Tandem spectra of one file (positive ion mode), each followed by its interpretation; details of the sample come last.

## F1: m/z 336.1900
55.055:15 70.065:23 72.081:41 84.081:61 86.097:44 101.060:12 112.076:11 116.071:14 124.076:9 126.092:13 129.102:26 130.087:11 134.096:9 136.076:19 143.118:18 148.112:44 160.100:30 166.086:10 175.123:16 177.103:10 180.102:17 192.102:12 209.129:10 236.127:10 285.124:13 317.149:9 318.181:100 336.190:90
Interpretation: Ion C17H26N3O4+, likely [M+H]+ of C17H25N3O4; structure open. This scan alone may not settle the call. Confidence 0.73. Elutes at 137 s.
Ranked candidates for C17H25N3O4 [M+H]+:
  Ile-Gly-Phe, CCC(C)C(N)C(=O)NCC(=O)NC(Cc1ccccc1)C(=O)O: 42%
  Leu-Gly-Phe, CC(C)CC(N)C(=O)NCC(=O)NC(Cc1ccccc1)C(=O)O: 11%
  other: 47%
Peaks:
  55.055 = C4H7+
  70.065 = C4H8N+
  72.081 = C4H10N+
  84.081 = C5H10N+
  86.097 = C5H12N+
  101.060 = C5H9O2+
  112.076 = C6H10NO+
  116.071 = C5H10NO2+
  124.076 = C7H10NO+
  126.092 = C7H12NO+
  129.102 = C6H13N2O+
  130.087 = C6H12NO2+
  134.096 = C9H12N+
  136.076 = C8H10NO+
  143.118 = C7H15N2O+
  148.112 = C10H14N+
  160.100 = C10H12N2+•
  166.086 = C9H12NO2+
  175.123 = C11H15N2+
  177.103 = C10H13N2O+
  180.102 = C10H14NO2+
  192.102 = C11H14NO2+
  209.129 = C11H17N2O2+
  236.127 = C13H18NO3+
  318.181 = C17H24N3O3+ (loss of H2O)
  336.190 = C17H26N3O4+ (precursor)

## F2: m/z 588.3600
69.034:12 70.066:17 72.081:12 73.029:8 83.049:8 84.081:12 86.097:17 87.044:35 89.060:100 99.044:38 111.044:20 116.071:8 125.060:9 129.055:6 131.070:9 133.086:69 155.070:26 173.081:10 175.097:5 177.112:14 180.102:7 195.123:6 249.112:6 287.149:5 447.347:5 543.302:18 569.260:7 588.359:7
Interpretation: Ion C26H54NO13+, likely [M+NH4]+ of C26H50O13; structure open. Confidence 0.84. Elutes at 137 s.
Peaks:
  69.034 = C4H5O+
  73.029 = C3H5O2+
  83.049 = C5H7O+
  87.044 = C4H7O2+
  89.060 = C4H9O2+
  99.044 = C5H7O2+
  111.044 = C6H7O2+
  125.060 = C7H9O2+
  129.055 = C6H9O3+
  131.070 = C6H11O3+
  155.070 = C8H11O3+
  173.081 = C8H13O4+
  175.097 = C8H15O4+
  177.112 = C8H17O4+
  180.102 = C10H14NO2+
  195.123 = C8H19O5+
  249.112 = C14H17O4+
  287.149 = C14H23O6+
  543.302 = C24H47O13+ (loss of C2H7N)
  588.359 = C26H54NO13+ (precursor)

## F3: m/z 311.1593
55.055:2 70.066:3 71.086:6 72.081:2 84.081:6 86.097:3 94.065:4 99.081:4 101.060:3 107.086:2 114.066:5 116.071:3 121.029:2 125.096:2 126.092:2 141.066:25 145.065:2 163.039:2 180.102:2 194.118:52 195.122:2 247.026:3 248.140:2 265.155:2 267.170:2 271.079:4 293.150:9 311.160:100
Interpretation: Ion C15H23N2O5+, likely [M+H]+ of C15H22N2O5; structure open. Confidence 0.78. Elutes at 138 s.
Peaks:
  70.066 = C4H8N+
  71.086 = C5H11+
  84.081 = C5H10N+
  86.097 = C5H12N+
  94.065 = C6H8N+
  99.081 = C6H11O+
  101.060 = C5H9O2+
  116.071 = C5H10NO2+
  121.029 = C7H5O2+
  125.096 = C8H13O+
  141.066 = C6H9N2O2+
  194.118 = C11H16NO2+
  293.150 = C15H21N2O4+ (loss of H2O)
  311.160 = C15H23N2O5+ (precursor)

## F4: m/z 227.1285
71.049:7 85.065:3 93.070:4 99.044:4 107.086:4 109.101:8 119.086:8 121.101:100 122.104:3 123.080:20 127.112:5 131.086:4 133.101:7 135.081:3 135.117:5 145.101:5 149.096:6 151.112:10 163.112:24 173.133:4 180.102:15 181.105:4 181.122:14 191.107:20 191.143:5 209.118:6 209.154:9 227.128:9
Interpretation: Ion C12H19O4+, likely [M+H]+ of C12H18O4; structure open. Confidence 0.87. Elutes at 134 s.
Peaks:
  71.049 = C4H7O+
  109.101 = C8H13+
  119.086 = C9H11+
  123.080 = C8H11O+
  127.112 = C8H15O+
  131.086 = C10H11+ (loss of C2H8O4)
  145.101 = C11H13+ (loss of CH6O4)
  149.096 = C10H13O+ (loss of C2H6O3)
  151.112 = C10H15O+ (loss of C2H4O3)
  163.112 = C11H15O+ (loss of CH2O2 + H2O)
  181.122 = C11H17O2+ (loss of CH2O2)
  191.107 = C12H15O2+ (loss of 2 H2O)
  209.118 = C12H17O3+ (loss of H2O)
  227.128 = C12H19O4+ (precursor)

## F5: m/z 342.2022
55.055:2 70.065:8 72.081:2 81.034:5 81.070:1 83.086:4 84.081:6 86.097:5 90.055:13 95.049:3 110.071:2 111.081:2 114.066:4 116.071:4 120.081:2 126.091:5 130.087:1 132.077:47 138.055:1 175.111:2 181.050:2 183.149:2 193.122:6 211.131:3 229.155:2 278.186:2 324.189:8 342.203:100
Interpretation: Ion C16H28N3O5+, likely [M+H]+ of C16H27N3O5; structure open. Confidence 0.88. Elutes at 137 s.
Peaks:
  70.065 = C4H8N+
  81.034 = C5H5O+
  83.086 = C6H11+
  84.081 = C5H10N+
  86.097 = C5H12N+
  90.055 = C3H8NO2+
  95.049 = C6H7O+
  110.071 = C5H8N3+
  114.066 = C4H8N3O+
  116.071 = C5H10NO2+
  120.081 = C8H10N+
  126.091 = C7H12NO+
  132.077 = C4H10N3O2+
  175.111 = C12H15O+
  183.149 = C10H19N2O+
  193.122 = C12H17O2+
  229.155 = C11H21N2O3+
  278.186 = C15H24N3O2+ (loss of CH2O2 + H2O)
  342.203 = C16H28N3O5+ (precursor)

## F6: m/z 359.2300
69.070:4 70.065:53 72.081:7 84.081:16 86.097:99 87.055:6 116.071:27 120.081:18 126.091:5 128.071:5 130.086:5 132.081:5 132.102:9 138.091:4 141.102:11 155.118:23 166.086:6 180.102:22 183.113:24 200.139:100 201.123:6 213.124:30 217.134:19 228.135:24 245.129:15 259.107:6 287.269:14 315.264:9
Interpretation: Tentatively Asn-Leu-Ile, CCC(C)C(NC(=O)C(CC(C)C)NC(=O)C(N)CC(N)=O)C(=O)O or a related isomer (C16H30N4O5, [M+H]+). Confidence 0.52. Elutes at 132 s.
Peaks:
  69.070 = C5H9+
  70.065 = C4H8N+
  72.081 = C4H10N+
  84.081 = C5H10N+
  86.097 = C5H12N+
  87.055 = C3H7N2O+
  116.071 = C5H10NO2+
  120.081 = C8H10N+
  126.091 = C7H12NO+
  128.071 = C6H10NO2+
  130.086 = C6H12NO2+
  132.081 = C9H10N+
  132.102 = C6H14NO2+
  138.091 = C8H12NO+
  141.102 = C7H13N2O+
  155.118 = C8H15N2O+
  166.086 = C9H12NO2+
  180.102 = C10H14NO2+
  183.113 = C9H15N2O2+
  200.139 = C9H18N3O2+
  201.123 = C9H17N2O3+
  213.124 = C10H17N2O3+
  217.134 = C13H17N2O+
  228.135 = C10H18N3O3+
  245.129 = C14H17N2O2+

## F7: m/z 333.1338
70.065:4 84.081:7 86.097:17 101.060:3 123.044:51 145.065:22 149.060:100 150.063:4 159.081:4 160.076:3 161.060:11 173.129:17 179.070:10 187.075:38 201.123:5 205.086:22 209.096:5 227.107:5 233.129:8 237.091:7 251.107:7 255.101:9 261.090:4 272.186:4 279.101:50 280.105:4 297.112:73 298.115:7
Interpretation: Precursor loses 2 H2O to 297.112, 3 H2O to 279.101, C6H10O4 to 187.075. Fragments with one fitting formula: 86.097 C5H12N+, 84.081 C5H10N+. Elutes at 135 s.

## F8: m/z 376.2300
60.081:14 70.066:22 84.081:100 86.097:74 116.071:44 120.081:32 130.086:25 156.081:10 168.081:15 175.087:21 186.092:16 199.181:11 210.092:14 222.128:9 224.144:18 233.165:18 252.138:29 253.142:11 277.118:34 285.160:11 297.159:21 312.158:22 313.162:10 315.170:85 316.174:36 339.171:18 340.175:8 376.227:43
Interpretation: A weak lead: CAR 11:1;O3, C18H33NO7, [M+H]+. This scan alone may not settle the call. Confidence 0.60. Elutes at 137 s.
Peaks:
  60.081 = C3H10N+
  70.066 = C4H8N+
  84.081 = C5H10N+
  86.097 = C5H12N+
  116.071 = C5H10NO2+
  120.081 = C8H10N+
  130.086 = C6H12NO2+
  156.081 = C11H10N+
  168.081 = C12H10N+
  186.092 = C12H12NO+
  297.159 = C15H23NO5+•
  312.158 = C16H24O6+•
  315.170 = C15H25NO6+•

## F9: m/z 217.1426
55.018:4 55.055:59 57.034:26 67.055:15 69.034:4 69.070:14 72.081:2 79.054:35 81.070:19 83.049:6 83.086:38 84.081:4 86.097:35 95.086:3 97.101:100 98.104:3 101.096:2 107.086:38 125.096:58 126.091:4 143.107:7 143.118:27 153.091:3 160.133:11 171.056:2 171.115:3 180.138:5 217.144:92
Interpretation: Fragments with one fitting formula: 97.101 C7H13+, 86.097 C5H12N+, 83.086 C6H11+, 81.070 C6H9+, 69.070 C5H9+, 67.055 C5H7+, 57.034 C3H5O+, 55.055 C4H7+. Elutes at 136 s.

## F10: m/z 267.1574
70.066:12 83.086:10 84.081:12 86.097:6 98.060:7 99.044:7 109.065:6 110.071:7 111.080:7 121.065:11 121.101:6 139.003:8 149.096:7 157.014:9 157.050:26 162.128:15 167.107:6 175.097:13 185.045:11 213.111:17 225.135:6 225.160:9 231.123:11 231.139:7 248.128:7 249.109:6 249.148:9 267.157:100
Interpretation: Precursor loses H2O to 249.148. Fragments with one fitting formula: 162.128 C11H16N+, 86.097 C5H12N+, 84.081 C5H10N+, 83.086 C6H11+, 70.066 C4H8N+. Elutes at 135 s.

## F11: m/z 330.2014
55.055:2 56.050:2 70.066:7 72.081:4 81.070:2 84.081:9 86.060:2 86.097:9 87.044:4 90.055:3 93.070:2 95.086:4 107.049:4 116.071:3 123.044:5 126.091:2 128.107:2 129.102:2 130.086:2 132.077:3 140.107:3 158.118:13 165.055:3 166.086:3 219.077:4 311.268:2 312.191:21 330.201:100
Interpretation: Best ion formula, uncertain: C15H28N3O5+. This scan alone may not settle the call. Confidence 0.80. Elutes at 134 s.
Peaks:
  55.055 = C4H7+
  56.050 = C3H6N+
  70.066 = C4H8N+
  72.081 = C4H10N+
  81.070 = C6H9+
  84.081 = C5H10N+
  86.060 = C4H8NO+
  86.097 = C5H12N+
  87.044 = C4H7O2+
  90.055 = C3H8NO2+
  93.070 = C7H9+
  95.086 = C7H11+
  107.049 = C7H7O+
  116.071 = C5H10NO2+
  123.044 = C7H7O2+
  126.091 = C7H12NO+
  128.107 = C7H14NO+
  129.102 = C6H13N2O+
  130.086 = C6H12NO2+
  132.077 = C4H10N3O2+
  140.107 = C8H14NO+
  158.118 = C8H16NO2+
  165.055 = C9H9O3+
  166.086 = C9H12NO2+
  312.191 = C15H26N3O4+ (loss of H2O)
  330.201 = C15H28N3O5+ (precursor)

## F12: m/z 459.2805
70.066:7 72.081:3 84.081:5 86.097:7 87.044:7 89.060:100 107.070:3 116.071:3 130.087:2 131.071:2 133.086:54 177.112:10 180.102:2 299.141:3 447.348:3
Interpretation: [M+H]+ of C20H42O11, probably decaethylene glycol, OCCOCCOCCOCCOCCOCCOCCOCCOCCOCCO. Confidence 0.90. Elutes at 133 s.
Ranked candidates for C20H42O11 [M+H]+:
  decaethylene glycol, OCCOCCOCCOCCOCCOCCOCCOCCOCCOCCO: 90%
  other: 10%
Peaks:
  87.044 = C4H7O2+
  89.060 = C4H9O2+
  177.112 = C8H17O4+

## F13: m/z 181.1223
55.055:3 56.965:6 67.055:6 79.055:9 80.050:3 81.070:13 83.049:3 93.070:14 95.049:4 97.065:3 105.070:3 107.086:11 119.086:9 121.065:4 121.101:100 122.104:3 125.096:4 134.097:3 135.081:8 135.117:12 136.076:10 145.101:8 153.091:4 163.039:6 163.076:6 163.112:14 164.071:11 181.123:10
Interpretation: Ion C11H17O2+, likely [M+H]+ of C11H16O2; structure open. Confidence 0.86. Elutes at 135 s.
Peaks:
  67.055 = C5H7+
  79.055 = C6H7+
  81.070 = C6H9+
  93.070 = C7H9+ (loss of C4H8O2)
  107.086 = C8H11+ (loss of C3H6O2)
  119.086 = C9H11+ (loss of C2H6O2)
  125.096 = C8H13O+ (loss of C3H4O)
  135.081 = C9H11O+ (loss of C2H6O)
  145.101 = C11H13+ (loss of 2 H2O)
  163.112 = C11H15O+ (loss of H2O)
  181.123 = C11H17O2+ (precursor)

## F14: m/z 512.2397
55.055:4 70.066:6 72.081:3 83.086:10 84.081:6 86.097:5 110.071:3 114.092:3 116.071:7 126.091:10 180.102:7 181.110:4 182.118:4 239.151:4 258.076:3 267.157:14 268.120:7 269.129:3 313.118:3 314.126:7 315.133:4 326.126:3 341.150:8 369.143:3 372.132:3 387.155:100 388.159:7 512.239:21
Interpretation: Fragments with one fitting formula: 116.071 C5H10NO2+, 84.081 C5H10N+, 83.086 C6H11+, 70.066 C4H8N+. Elutes at 134 s.

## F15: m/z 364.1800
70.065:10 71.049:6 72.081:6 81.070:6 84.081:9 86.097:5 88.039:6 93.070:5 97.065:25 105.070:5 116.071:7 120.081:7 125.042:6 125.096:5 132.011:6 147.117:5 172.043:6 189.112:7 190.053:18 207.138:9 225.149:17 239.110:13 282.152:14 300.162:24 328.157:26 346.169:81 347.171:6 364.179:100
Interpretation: Best ion formula, uncertain: C16H30NO6S+. This scan alone may not settle the call. Confidence 0.53. Elutes at 135 s.
Peaks:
  70.065 = C4H8N+
  71.049 = C4H7O+
  72.081 = C4H10N+
  81.070 = C6H9+
  84.081 = C5H10N+
  86.097 = C5H12N+
  88.039 = C3H6NO2+
  93.070 = C7H9+
  97.065 = C6H9O+
  105.070 = C8H9+
  116.071 = C5H10NO2+
  120.081 = C8H10N+
  125.042 = C7H9S+
  125.096 = C8H13O+
  132.011 = C4H6NO2S+
  172.043 = C7H10NO2S+
  189.112 = C9H17O4+
  190.053 = C7H12NO3S+
  207.138 = C13H19O2+
  225.149 = C13H21O3+
  239.110 = C13H19O2S+
  282.152 = C15H24NO2S+ (loss of CH6O4)
  300.162 = C15H26NO3S+ (loss of CH2O2 + H2O)
  328.157 = C16H26NO4S+ (loss of 2 H2O)
  346.169 = C16H28NO5S+ (loss of H2O)
  364.179 = C16H30NO6S+ (precursor)

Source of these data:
Mass spectrometer: Q Exactive
Study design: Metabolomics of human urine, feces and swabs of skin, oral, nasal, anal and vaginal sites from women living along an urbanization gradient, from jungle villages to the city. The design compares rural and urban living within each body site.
Run type: blank
Method: C18 positive ESI, Q Exactive
Project: Amerindians UrbanizationGradient
Repository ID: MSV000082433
